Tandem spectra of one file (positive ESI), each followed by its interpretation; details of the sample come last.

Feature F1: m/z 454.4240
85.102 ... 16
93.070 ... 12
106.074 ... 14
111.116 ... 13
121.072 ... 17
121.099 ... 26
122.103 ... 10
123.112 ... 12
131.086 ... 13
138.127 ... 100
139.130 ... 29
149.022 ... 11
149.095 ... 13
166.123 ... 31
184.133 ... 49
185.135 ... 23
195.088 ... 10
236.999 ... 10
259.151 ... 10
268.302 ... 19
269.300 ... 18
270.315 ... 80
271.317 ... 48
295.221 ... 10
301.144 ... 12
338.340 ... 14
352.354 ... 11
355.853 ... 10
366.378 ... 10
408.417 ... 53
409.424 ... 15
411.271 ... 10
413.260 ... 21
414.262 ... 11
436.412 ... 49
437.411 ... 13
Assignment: Tentatively 10-(octadecylamino)-10-oxodecanoic acid, CCCCCCCCCCCCCCCCCCNC(=O)CCCCCCCCC(=O)O or a related isomer (C28H55NO3, [M+H]+). Class: Fatty Acyls. (p = 0.64). Elutes at 9.6 min.
Ranked candidates for C28H55NO3 [M+H]+: 10-(octadecylamino)-10-oxodecanoic acid, CCCCCCCCCCCCCCCCCCNC(=O)CCCCCCCCC(=O)O 64% | not listed 36%
Fragment ions: 85.102 C6H13+ | 93.070 C7H9+ | 111.116 C8H15+ | 131.086 C10H11+ | 138.127 C9H16N+ | 149.095 C10H13O+ | 166.123 C10H16NO+ | 184.133 C10H18NO2+ | 268.302 C18H38N+ | 270.315 C18H40N+ | 338.340 C22H44NO+ | 408.417 C27H54NO+ (loss of CH2O2) | 436.412 C28H54NO2+ (loss of H2O)

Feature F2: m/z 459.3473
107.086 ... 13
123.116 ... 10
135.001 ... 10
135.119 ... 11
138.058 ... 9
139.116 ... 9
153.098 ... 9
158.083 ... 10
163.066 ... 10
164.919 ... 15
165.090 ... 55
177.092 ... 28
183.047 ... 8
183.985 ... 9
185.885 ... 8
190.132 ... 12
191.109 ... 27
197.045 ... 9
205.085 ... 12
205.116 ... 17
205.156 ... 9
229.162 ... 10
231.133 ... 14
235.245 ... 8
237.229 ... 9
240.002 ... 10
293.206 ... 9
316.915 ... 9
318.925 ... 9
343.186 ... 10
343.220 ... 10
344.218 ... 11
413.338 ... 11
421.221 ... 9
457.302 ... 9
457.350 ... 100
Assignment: Best ion formula, uncertain: C29H47O4+. Much of the strong signal is not assigned to this ion. Elutes at 8.4 min.

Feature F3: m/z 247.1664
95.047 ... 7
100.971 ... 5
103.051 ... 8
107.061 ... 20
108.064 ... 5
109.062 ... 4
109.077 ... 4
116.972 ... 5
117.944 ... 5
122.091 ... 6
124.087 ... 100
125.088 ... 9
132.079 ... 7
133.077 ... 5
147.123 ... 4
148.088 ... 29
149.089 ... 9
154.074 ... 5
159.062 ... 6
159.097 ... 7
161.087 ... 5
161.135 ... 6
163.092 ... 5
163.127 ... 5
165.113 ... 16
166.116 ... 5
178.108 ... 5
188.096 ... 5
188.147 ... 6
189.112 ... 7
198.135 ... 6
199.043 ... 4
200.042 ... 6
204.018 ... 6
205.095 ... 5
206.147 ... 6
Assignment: Composition C12H19N6+; not identified further. A better scan would help confirm this. (p = 0.94). Elutes at 8.9 min.
Fragment ions: 107.061 C6H7N2+ | 109.077 C6H9N2+ | 124.087 C6H10N3+ | 133.077 C8H9N2+ | 165.113 C8H13N4+ (loss of C4H6N2) | 178.108 C8H12N5+ (loss of C4H7N)

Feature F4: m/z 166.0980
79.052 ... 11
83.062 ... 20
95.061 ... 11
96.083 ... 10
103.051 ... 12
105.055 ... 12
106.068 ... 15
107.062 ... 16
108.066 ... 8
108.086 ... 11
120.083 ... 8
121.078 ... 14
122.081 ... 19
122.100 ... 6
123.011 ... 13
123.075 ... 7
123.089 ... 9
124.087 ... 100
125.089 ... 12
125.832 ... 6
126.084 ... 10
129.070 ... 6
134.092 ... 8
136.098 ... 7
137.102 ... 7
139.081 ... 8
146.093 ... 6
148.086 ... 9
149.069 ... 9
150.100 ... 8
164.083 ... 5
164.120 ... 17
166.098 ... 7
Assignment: Best ion formula, uncertain: C8H12N3O+. Much of the strong signal is not assigned to this ion. Elutes at 9.6 min.

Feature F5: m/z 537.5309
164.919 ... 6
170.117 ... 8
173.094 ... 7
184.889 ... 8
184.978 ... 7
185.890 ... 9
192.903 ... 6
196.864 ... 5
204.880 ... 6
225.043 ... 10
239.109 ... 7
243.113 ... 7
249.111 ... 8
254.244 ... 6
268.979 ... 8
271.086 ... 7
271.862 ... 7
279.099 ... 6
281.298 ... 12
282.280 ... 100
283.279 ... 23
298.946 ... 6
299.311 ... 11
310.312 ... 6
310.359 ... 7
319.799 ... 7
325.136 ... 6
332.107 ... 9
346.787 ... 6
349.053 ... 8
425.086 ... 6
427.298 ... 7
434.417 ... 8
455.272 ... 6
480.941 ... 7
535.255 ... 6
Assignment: Best ion formula, uncertain: C34H69N2O2+. A better scan would help confirm this. (p = 0.61). Elutes at 9.5 min.
Ranked candidates for C34H68N2O2 [M+H]+: N-[2-(hexadecanoylamino)ethyl]hexadecanamide, CCCCCCCCCCCCCCCC(=O)NCCNC(=O)CCCCCCCCCCCCCCC 19% | not listed 81%
Fragment ions: 170.117 C9H16NO2+ | 282.280 C18H36NO+ | 310.312 C20H40NO+

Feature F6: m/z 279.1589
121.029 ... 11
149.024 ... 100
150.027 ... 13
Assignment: Tentatively Dibutyl phthalate, CCCCOC(=O)c1ccccc1C(=O)OCCCC or a related isomer (C16H22O4, [M+H]+). Class: Benzene and substituted derivatives. (p = 0.52). Elutes at 7.3 min.
Ranked candidates for C16H22O4 [M+H]+: Dibutyl phthalate, CCCCOC(=O)c1ccccc1C(=O)OCCCC 52% | Diisobutyl phthalate, CC(C)COC(=O)c1ccccc1C(=O)OCC(C)C 15% | MEHP, CCCCC(CC)COC(=O)c1ccccc1C(=O)O 3% | not listed 30%
Fragment ions: 121.029 C7H5O2+ | 149.024 C8H5O3+

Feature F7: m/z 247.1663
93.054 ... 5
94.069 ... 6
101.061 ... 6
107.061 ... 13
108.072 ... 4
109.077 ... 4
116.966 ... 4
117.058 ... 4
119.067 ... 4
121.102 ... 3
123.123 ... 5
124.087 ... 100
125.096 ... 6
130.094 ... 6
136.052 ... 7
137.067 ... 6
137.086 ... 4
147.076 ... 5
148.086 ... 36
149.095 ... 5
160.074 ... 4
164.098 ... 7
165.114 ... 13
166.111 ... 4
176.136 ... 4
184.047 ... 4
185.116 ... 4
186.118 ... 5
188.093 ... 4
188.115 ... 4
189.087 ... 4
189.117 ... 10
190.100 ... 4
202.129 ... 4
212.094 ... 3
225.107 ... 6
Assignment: Best ion formula, uncertain: C12H19N6+. A better scan would help confirm this. (p = 0.83). Elutes at 8.4 min.
Fragment ions: 107.061 C6H7N2+ | 109.077 C6H9N2+ | 124.087 C6H10N3+ | 148.086 C8H10N3+ (loss of C4H9N3) | 165.114 C8H13N4+ (loss of C4H6N2) | 188.093 C9H10N5+ (loss of C3H9N)

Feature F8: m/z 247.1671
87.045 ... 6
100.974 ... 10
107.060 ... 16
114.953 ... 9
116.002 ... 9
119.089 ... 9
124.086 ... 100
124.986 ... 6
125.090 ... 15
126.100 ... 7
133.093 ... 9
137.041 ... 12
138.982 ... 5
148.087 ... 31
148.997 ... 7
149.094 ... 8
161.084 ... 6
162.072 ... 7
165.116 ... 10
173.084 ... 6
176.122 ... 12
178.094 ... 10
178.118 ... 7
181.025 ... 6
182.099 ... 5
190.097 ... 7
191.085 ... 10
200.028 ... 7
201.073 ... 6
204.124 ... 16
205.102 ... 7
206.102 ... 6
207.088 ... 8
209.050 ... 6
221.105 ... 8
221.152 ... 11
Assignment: Best ion formula, uncertain: C12H19N6+. A better scan would help confirm this. (p = 0.83). Elutes at 7.8 min.
Fragment ions: 107.060 C6H7N2+ | 124.086 C6H10N3+ | 148.087 C8H10N3+ (loss of C4H9N3) | 173.084 C9H9N4+ (loss of C3H10N2) | 204.124 C10H14N5+ (loss of C2H5N) | 221.152 C10H17N6+ (loss of C2H2)

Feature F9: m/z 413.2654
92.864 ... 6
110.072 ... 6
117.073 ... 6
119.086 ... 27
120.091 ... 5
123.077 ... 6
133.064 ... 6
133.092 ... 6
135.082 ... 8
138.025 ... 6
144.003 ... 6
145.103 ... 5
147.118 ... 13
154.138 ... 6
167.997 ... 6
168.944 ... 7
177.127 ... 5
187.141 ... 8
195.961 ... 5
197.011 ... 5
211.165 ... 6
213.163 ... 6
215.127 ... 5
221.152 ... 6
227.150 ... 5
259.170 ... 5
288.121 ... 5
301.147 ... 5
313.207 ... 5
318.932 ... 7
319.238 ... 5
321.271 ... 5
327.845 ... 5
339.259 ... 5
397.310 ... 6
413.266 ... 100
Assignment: Best ion formula, uncertain: C24H38NaO4+. Elutes at 6.3 min.

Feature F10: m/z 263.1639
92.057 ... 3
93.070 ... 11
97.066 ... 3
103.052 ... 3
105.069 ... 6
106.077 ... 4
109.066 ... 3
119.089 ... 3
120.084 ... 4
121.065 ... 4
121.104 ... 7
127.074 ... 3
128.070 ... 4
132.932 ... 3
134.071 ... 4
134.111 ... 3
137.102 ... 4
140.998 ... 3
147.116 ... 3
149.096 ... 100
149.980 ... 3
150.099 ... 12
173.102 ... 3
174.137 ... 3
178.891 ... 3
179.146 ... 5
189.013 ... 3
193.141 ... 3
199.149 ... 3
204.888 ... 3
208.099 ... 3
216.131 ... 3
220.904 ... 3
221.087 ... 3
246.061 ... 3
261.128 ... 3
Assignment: Likely formula C16H22O3 ([M+H]+, ion C16H23O3+). (p = 0.72). Elutes at 6.4 min.
Fragment ions: 93.070 C7H9+ | 105.069 C8H9+ | 121.065 C8H9O+ | 149.096 C10H13O+

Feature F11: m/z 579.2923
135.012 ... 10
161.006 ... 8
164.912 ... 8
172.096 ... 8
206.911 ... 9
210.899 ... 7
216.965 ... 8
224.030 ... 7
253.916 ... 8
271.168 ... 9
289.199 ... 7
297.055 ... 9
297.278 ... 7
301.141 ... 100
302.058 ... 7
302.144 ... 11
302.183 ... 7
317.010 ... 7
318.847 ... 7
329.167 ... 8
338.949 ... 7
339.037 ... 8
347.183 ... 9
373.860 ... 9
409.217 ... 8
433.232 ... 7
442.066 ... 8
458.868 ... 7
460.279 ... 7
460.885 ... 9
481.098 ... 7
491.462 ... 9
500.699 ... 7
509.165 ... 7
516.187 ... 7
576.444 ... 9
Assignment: Best ion formula, uncertain: C32H44NaO8+. (p = 0.70). Elutes at 7.3 min.
Fragment ions: 161.006 C3H6NaO6+ | 289.199 C15H29O5+ | 297.278 C19H37O2+ | 433.232 C26H34NaO4+

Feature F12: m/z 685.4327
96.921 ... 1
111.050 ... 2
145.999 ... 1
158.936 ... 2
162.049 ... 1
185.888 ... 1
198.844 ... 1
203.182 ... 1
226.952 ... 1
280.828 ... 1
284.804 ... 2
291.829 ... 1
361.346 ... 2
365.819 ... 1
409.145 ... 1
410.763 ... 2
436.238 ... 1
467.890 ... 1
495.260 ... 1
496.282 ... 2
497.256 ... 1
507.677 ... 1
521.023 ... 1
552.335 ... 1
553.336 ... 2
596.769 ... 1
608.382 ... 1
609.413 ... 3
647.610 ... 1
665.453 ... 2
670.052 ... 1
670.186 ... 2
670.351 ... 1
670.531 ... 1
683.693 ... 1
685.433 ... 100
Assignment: Best ion formula, uncertain: C42H63NaO4P+. Another ion of the same compound would help confirm this. Elutes at 9.7 min.

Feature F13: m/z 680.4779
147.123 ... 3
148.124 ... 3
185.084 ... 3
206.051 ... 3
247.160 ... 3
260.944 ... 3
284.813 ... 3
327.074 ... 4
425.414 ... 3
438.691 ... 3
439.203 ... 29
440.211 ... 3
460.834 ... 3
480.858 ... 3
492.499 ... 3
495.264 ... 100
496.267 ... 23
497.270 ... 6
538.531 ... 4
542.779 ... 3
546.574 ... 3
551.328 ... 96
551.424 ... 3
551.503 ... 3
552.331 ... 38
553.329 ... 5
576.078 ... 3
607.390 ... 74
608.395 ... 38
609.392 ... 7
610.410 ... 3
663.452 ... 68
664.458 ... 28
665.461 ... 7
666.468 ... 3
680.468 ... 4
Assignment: Likely Tris(2,4-di-tert-butylphenyl)phosphate, CC(C)(C)c1ccc(OP(=O)(Oc2ccc(C(C)(C)C)cc2C(C)(C)C)Oc2ccc(C(C)(C)C)cc2C(C)(C)C)c(C(C)(C)C)c1 (C42H63O4P, [M+NH4]+). Class: Organic phosphoric acids and derivatives. (p = 0.79). Elutes at 9.7 min.
Ranked candidates for C42H63O4P [M+NH4]+: Tris(2,4-di-tert-butylphenyl)phosphate, CC(C)(C)c1ccc(OP(=O)(Oc2ccc(C(C)(C)C)cc2C(C)(C)C)Oc2ccc(C(C)(C)C)cc2C(C)(C)C)c(C(C)(C)C)c1 79% | not listed 21%
Fragment ions: 439.203 C26H32O4P+ | 495.264 C30H40O4P+ | 551.328 C34H48O4P+ | 607.390 C38H56O4P+ (loss of C4H11N) | 663.452 C42H64O4P+ (loss of NH3)

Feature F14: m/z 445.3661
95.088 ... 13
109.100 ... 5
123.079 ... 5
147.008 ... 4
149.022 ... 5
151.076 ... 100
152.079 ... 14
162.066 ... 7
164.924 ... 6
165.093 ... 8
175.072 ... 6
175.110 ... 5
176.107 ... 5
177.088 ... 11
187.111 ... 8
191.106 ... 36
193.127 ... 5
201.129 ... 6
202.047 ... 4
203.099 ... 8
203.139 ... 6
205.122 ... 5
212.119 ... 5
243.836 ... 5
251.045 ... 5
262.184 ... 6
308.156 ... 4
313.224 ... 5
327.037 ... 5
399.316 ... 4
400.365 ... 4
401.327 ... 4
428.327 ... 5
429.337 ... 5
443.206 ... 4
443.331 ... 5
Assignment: Best ion formula, uncertain: C29H49O3+. (p = 0.74). Elutes at 8.7 min.
Ranked candidates for C29H48O3 [M+H]+: CC(=CC(=O)c1c(C)c(O)c(C)c(C)c1O)CCCC(C)CCCC(C)CCCC(C)C 8% | Cc1c(C)c2c(c(C)c1O)C(=O)CC(C)(CCCC(C)CCCC(C)CCCC(C)C)O2 4% | not listed 88%
Fragment ions: 123.079 C8H11O+ | 149.022 C8H5O3+ | 151.076 C9H11O2+ | 187.111 C13H15O+ | 191.106 C12H15O2+ | 201.129 C14H17O+ | 205.122 C13H17O2+ | 429.337 C28H45O3+ (loss of CH4)

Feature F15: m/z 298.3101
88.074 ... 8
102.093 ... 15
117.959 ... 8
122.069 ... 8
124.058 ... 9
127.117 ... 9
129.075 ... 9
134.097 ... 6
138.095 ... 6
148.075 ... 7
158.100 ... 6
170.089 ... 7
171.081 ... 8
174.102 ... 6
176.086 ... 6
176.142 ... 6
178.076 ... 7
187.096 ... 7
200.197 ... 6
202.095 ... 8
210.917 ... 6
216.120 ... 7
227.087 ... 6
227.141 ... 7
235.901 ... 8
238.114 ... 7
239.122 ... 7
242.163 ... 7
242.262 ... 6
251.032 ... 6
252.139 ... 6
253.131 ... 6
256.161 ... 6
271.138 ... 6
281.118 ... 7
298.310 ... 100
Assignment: Best ion formula, uncertain: C19H40NO+. Elutes at 9.1 min.

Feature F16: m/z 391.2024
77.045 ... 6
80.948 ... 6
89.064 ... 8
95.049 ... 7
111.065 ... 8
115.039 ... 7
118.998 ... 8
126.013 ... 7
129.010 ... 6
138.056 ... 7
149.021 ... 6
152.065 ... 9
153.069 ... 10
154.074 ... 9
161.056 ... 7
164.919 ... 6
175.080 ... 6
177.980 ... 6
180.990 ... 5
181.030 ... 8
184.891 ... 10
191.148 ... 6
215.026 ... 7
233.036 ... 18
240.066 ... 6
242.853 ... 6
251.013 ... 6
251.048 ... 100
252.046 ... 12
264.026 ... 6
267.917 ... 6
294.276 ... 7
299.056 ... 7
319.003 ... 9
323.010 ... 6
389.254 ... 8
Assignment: Likely Isodecyl diphenyl phosphate, CC(C)CCCCCCCOP(=O)(Oc1ccccc1)Oc1ccccc1 or a close isomer (C22H31O4P, [M+H]+). (p = 0.76). Elutes at 8.6 min.
Ranked candidates for C22H31O4P [M+H]+: Isodecyl diphenyl phosphate, CC(C)CCCCCCCOP(=O)(Oc1ccccc1)Oc1ccccc1 47% | 3,7-dimethyloctyl diphenyl phosphate, CC(C)CCCC(C)CCOP(=O)(Oc1ccccc1)Oc1ccccc1 9% | decyl diphenyl phosphate, CCCCCCCCCCOP(=O)(Oc1ccccc1)Oc1ccccc1 8% | diphenyl 2-propylheptyl phosphate, CCCCCC(CCC)COP(=O)(Oc1ccccc1)Oc1ccccc1 4% | not listed 32%
Fragment ions: 95.049 C6H7O+ | 233.036 C12H10O3P+ | 251.048 C12H12O4P+

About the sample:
Listed for the study as a whole: Homo sapiens, Rattus norvegicus
Acquired on: maXis
Preparation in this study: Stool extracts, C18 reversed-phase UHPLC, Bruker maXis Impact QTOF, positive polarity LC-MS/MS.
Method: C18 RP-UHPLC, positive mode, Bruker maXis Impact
Material: stool
Study: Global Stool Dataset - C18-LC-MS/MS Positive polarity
